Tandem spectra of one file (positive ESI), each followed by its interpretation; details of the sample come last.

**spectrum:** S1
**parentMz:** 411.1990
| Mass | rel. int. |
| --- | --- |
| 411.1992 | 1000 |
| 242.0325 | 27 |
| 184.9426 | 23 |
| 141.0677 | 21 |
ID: The ion is C19H32NaO8+. This scan alone may not settle the call.

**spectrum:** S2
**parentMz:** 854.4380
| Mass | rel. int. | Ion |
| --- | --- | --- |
| 495.2951 | 1000 | C27H43O8+ |
| 459.2742 | 957 | C27H39O6+ |
| 285.1693 | 880 | C15H25O5+ |
| 193.1226 | 866 | C12H17O2+ |
| 211.1331 | 846 | C12H19O3+ |
| 477.2862 | 725 | C27H41O7+ |
| 267.1594 | 688 | C15H23O4+ |
| 81.0343 | 620 | C5H5O+ |
| 83.0860 | 312 | C6H11+ |
| 95.0497 | 293 | C6H7O+ |
| 175.1116 | 276 | C12H15O+ |
| 157.1007 | 229 | C12H13+ |
| 85.0290 | 221 | C4H5O2+ |
| 91.0546 | 218 | C7H7+ |
| 81.0703 | 209 | C6H9+ |
| 129.0700 | 164 | C10H9+ |
| 131.0854 | 149 | C10H11+ |
| 147.1169 | 142 | C11H15+ |
| 232.8368 | 110 |  |
| 670.0900 | 109 |  |
| 107.0864 | 104 | C8H11+ |
| 79.0550 | 104 | C6H7+ |
| 105.0699 | 104 | C8H9+ |
| 512.8204 | 102 |  |
| 415.8537 | 100 |  |
| 127.1227 | 98 |  |
| 67.0552 | 98 | C5H7+ |
| 241.9526 | 96 |  |
ID: Ion formula probably C39H68NO19+.

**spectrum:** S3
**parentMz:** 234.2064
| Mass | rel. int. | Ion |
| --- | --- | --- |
| 234.2064 | 1000 | C12H28NO3+ precursor |
| 186.1853 | 403 | C11H24NO+ (loss of CH4O2) |
| 88.0763 | 66 | C4H10NO+ |
| 122.0814 | 66 | C4H12NO3+ |
| 74.0608 | 59 | C3H8NO+ |
| 56.0504 | 48 | C3H6N+ |
| 58.0660 | 38 | C3H8N+ |
| 57.0707 | 28 | C4H9+ |
| 118.0865 | 27 | C5H12NO2+ |
| 71.0863 | 18 | C5H11+ |
| 86.0607 | 15 |  |
| 216.1956 | 14 |  |
| 60.0450 | 8 |  |
| 68.0502 | 6 |  |
ID: Tentatively N,N-bis(2-hydroxyethyl)octan-1-amine oxide, CCCCCCCC[N+]([O-])(CCO)CCO (C12H27NO3, [M+H]+). Class: Organonitrogen compounds.
Structure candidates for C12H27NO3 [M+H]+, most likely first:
N,N-bis(2-hydroxyethyl)octan-1-amine oxide, CCCCCCCC[N+]([O-])(CCO)CCO (53%)
CCCCC(CC)C[N+]([O-])(CCO)CCO (in silico) (3%)
not listed (44%)

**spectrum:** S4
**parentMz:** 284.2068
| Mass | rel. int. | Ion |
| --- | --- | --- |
| 239.1491 | 1000 | C10H23O6+ (loss of C2H7N) |
| 89.0603 | 471 | C4H9O2+ |
| 133.0856 | 305 | C6H13O3+ |
| 219.8779 | 68 |  |
| 52.0057 | 61 |  |
ID: Tentatively 3,6,9,12,15-Pentaoxaheptadecan-1-ol, CCOCCOCCOCCOCCOCCO (C12H26O6, [M+NH4]+). Class: Organooxygen compounds.
Structure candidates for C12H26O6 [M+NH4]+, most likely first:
3,6,9,12,15-Pentaoxaheptadecan-1-ol, CCOCCOCCOCCOCCOCCO (55%)
not listed (45%)

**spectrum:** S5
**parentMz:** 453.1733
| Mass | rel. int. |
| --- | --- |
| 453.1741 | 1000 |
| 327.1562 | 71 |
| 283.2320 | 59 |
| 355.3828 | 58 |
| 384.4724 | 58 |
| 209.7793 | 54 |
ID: The ion is C20H30NaO10+. This ion alone may not settle the call.

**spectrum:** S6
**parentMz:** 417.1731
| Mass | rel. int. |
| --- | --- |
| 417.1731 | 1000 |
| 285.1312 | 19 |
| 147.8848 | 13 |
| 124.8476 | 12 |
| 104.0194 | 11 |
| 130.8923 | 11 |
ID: The ion is C17H30NaO10+. This ion alone may not settle the call.

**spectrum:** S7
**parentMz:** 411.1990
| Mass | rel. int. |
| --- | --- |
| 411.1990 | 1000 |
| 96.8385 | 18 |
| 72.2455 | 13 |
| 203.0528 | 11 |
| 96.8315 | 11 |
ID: The ion is C19H32NaO8+. This ion alone may not settle the call.

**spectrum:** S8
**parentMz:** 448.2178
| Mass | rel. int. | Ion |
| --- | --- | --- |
| 85.0291 | 1000 | C4H5O2+ |
| 71.0499 | 570 | C4H7O+ |
| 129.0549 | 479 | C6H9O3+ |
| 147.0651 | 219 | C6H11O4+ |
| 83.0499 | 114 | C5H7O+ |
| 309.1181 | 104 | C12H21O9+ |
| 57.0344 | 101 | C3H5O+ |
| 164.0921 | 90 | C6H14NO4+ |
| 145.0498 | 76 | C6H9O4+ |
| 111.0444 | 69 | C6H7O2+ |
| 127.0395 | 60 | C6H7O3+ |
| 97.0292 | 47 | C5H5O2+ |
| 255.0853 | 46 |  |
| 75.0448 | 45 | C3H7O2+ |
| 273.0970 | 37 |  |
| 103.0392 | 36 |  |
| 302.1595 | 29 |  |
| 73.0291 | 27 |  |
| 192.9570 | 26 |  |
| 411.7404 | 26 |  |
| 221.1862 | 23 |  |
ID: Tentatively CC1OC(OC2C(O)C(CO)OC(OCCc3ccccc3)C2O)C(O)C(O)C1O or a related isomer (C20H30O10, [M+NH4]+). Class: Organooxygen compounds.
Structure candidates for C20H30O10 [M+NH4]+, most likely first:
2-Phenylethyl D-rutinoside, CC1OC(OCC2OC(OCCc3ccccc3)C(O)C(O)C2O)C(O)C(O)C1O (30%)
CC1OC(OC2C(O)C(CO)OC(OCCc3ccccc3)C2O)C(O)C(O)C1O (5%)
CC1OC(OC2C(OCCc3ccccc3)OC(CO)C(O)C2O)C(O)C(O)C1O (4%)
not listed (61%)

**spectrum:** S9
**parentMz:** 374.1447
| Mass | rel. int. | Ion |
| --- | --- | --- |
| 177.0547 | 1000 | C10H9O3+ |
| 195.0651 | 663 | C10H11O4+ |
| 145.0285 | 216 | C9H5O2+ |
| 85.0291 | 112 | C4H5O2+ |
| 74.1074 | 47 |  |
| 59.0480 | 40 |  |
| 97.0293 | 34 |  |
| 180.0857 | 34 |  |
| 149.0581 | 33 |  |
ID: Tentatively COc1cc(C=CC(=O)O)ccc1OC1OC(CO)C(O)C(O)C1O or a related isomer (C16H20O9, [M+NH4]+). Class: Organooxygen compounds.
Structure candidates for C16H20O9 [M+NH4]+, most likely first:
COc1cc(C=CC(=O)O)ccc1OC1OC(CO)C(O)C(O)C1O (61%)
Feruloyl Hexoside, COc1cc(C=CC(=O)OC2OC(CO)C(O)C(O)C2O)ccc1O (12%)
not listed (27%)

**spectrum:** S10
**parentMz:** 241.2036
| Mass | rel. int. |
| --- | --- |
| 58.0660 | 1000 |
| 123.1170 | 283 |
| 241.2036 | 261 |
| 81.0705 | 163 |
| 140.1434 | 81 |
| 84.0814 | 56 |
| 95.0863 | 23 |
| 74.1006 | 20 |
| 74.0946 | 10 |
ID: Small ions: 140.1434 C9H18N+, 84.0814 C5H10N+. No formula scored well. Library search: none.

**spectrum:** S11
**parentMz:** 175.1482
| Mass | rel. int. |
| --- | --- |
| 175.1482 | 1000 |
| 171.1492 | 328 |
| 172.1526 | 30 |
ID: The ion is C13H19+. This scan alone may not settle the call.

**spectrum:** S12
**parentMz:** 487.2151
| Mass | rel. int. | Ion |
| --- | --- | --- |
| 487.2151 | 1000 | C21H36NaO11+ precursor |
| 325.1624 | 25 | C15H26NaO6+ |
| 141.8556 | 11 |  |
| 259.0804 | 11 | C9H16NaO7+ |
ID: Likely formula C21H36O11 ([M+Na]+, ion C21H36NaO11+).

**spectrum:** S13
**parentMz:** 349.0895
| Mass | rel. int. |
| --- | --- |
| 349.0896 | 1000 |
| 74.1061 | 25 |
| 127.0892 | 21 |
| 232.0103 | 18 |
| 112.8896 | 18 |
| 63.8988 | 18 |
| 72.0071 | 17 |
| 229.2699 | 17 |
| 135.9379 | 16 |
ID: The ion is C15H18NaO8+. This ion alone may not settle the call.

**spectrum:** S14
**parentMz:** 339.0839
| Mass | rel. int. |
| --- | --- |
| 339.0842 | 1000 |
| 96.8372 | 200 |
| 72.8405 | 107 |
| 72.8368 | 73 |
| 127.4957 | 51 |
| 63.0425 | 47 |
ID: The ion is C14H20KO7+. This ion alone may not settle the call.

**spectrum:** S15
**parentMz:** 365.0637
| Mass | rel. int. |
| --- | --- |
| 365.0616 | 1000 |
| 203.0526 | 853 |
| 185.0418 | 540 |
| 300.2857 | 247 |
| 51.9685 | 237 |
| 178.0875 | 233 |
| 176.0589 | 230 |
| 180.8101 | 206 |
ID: The ion is C15H18KO8+. This ion alone may not settle the call.

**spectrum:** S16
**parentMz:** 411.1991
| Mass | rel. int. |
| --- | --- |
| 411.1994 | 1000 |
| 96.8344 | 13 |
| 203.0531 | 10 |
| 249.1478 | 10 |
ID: The ion is C19H32NaO8+.
